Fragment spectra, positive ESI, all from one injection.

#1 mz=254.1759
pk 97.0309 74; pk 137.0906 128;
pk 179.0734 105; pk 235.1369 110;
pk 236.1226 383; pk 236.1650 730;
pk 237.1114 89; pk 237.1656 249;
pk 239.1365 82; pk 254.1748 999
Tentative composition C14H24NO3+. Retention time: 3.4 min.

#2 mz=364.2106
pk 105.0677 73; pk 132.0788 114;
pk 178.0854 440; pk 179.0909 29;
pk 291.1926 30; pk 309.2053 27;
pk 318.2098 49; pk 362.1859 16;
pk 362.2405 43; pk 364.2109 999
Tentative composition C20H30NO5+. Retention time: 3.4 min.
Assigned peaks: 178.0854 C10H12NO2+ loss of C10H18O3; 291.1926 C18H27O3+ loss of C2H3NO2; 309.2053 C18H29O4+ loss of C2HNO; 318.2098 C19H28NO3+ loss of CH2O2; 364.2109 C20H30NO5+ precursor

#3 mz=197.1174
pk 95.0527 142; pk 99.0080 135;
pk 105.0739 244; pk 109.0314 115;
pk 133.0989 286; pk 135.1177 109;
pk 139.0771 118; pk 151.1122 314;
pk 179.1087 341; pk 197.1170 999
Composition C11H17O3+; not identified further. Retention time: 3.5 min.

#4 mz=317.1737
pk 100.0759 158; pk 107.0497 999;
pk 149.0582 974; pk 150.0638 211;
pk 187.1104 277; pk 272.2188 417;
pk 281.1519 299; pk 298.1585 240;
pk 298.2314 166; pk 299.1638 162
Tentative composition C19H25O4+. Retention time: 3.2 min.
Assigned peaks: 107.0497 C7H7O+; 149.0582 C9H9O2+ loss of C10H16O2; 187.1104 C13H15O+ loss of C6H10O3; 281.1519 C19H21O2+ loss of 2 H2O; 299.1638 C19H23O3+ loss of H2O

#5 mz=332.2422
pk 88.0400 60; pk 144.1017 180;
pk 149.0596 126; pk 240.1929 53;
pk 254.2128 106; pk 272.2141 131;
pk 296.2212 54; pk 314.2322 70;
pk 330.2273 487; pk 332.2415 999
Composition C17H34NO5+; not identified further. A better scan would help confirm this. Retention time: 3.2 min.

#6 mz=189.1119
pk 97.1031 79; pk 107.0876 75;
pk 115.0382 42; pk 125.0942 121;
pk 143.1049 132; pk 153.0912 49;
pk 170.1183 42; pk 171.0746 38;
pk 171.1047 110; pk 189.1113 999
Composition C9H17O4+; not identified further. Retention time: 3.2 min.

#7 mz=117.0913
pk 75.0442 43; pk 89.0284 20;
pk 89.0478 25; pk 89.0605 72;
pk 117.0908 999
C6H13O2+; most likely C6H12O2 as [M+H]+. No structure assigned. Retention time: 3.5 min.
Structure candidates for C6H12O2 [M+H]+, most likely first: Butyl acetate, CCCCOC(C)=O (0.13); ethyl butanoate, CCCC(=O)OCC (0.10); Ethyl isobutyrate, CCOC(=O)C(C)C (0.04); 3-butyldioxetane, CCCCC1COO1 (0.03); other (0.70)
Assigned peaks: 75.0442 C3H7O2+ loss of C3H6; 89.0605 C4H9O2+ loss of C2H4; 117.0908 C6H13O2+ precursor

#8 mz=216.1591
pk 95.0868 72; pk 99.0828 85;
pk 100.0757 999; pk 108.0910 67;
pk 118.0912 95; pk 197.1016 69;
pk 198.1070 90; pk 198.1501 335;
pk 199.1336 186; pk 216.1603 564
C11H22NO3+; most likely C11H21NO3 as [M+H]+. No structure assigned. Retention time: 3.3 min.
Assigned peaks: 95.0868 C7H11+ loss of C4H11NO3; 100.0757 C5H10NO+ loss of C6H12O2; 198.1501 C11H20NO2+ loss of H2O; 199.1336 C11H19O3+ loss of NH3; 216.1603 C11H22NO3+ precursor

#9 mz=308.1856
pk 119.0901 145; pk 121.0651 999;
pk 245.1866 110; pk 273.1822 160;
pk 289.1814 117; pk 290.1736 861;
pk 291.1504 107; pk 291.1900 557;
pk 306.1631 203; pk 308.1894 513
C17H26NO4+; most likely C17H25NO4 as [M+H]+. No structure assigned. Retention time: 3.5 min.
Assigned peaks: 121.0651 C8H9O+ loss of C9H17NO3; 290.1736 C17H24NO3+ loss of H2O; 308.1894 C17H26NO4+ precursor

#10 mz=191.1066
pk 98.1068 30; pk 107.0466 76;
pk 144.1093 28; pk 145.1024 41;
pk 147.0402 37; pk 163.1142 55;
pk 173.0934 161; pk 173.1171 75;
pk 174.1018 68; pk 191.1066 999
Tentative composition C12H15O2+. Retention time: 3.2 min.

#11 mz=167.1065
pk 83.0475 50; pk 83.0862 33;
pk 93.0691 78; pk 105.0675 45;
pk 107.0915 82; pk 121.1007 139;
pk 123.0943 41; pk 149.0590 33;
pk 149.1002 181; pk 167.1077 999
C10H15O2+; most likely C10H14O2 as [M+H]+. No structure assigned. Retention time: 3.4 min.

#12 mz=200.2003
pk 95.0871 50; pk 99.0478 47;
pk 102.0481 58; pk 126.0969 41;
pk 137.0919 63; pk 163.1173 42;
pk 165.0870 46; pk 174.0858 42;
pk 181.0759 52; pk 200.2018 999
Tentative composition C12H26NO+. Retention time: 3.4 min.

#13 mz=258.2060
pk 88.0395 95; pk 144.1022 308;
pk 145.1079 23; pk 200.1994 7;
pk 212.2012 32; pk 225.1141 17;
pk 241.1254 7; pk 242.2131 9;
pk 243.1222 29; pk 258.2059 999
C14H28NO3+; most likely C14H27NO3 as [M+H]+. No structure assigned. Class: Carboxylic acids and derivatives. Retention time: 3.5 min.
Assigned peaks: 88.0395 C3H6NO2+ loss of C11H22O; 144.1022 C7H14NO2+ loss of C7H14O; 212.2012 C13H26NO+ loss of CH2O2; 258.2059 C14H28NO3+ precursor

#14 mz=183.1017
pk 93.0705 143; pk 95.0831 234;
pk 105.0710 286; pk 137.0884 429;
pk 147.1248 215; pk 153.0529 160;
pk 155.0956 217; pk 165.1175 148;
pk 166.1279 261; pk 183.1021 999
Composition C10H15O3+; not identified further. A better scan would help confirm this. Retention time: 3.4 min.

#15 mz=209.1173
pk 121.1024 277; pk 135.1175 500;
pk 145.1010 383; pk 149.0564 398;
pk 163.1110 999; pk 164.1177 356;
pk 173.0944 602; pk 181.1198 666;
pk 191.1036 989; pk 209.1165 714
Composition C12H17O3+; not identified further. A better scan would help confirm this. Retention time: 3.2 min.

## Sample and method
Species: Homo sapiens
Instrument: maXis
Method: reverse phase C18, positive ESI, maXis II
Treatment: decomposition of donor body outdoors
Extract: 80% methanol
Clinical group: deceased
Material: skin swab
Project: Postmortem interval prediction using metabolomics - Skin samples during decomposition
